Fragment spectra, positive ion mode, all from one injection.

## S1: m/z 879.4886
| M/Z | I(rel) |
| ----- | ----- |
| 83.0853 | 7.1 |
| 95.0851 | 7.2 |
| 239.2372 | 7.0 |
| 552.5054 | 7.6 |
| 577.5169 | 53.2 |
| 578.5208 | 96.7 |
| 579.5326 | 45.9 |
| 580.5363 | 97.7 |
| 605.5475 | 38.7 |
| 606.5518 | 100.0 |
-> No formula scored well. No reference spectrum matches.

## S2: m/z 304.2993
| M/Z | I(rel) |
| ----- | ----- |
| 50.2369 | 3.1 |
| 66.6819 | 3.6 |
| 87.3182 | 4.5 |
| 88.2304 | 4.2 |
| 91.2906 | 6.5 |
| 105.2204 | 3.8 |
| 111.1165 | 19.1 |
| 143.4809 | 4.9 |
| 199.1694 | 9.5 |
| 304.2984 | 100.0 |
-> Best ion formula, uncertain: C21H38N+.

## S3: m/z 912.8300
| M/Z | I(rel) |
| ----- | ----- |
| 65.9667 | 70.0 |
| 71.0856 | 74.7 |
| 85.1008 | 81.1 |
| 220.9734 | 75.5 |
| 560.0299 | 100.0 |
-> Best ion formula, uncertain: C59H108NO5+. The selected precursor is its M+2 isotope peak.

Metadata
Species: Homo sapiens
Acquired on: Thermo Q Exactive Orbitrap
Preparation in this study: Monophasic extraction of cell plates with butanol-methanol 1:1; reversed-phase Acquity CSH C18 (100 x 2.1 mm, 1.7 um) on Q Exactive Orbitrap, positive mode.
Run details: strain: CWR22res; genotype: THEM6 overexpression; material: prostate cancer cells; extract: butanol-methanol 1:1; condition: CWR22res_T6_OE
Project: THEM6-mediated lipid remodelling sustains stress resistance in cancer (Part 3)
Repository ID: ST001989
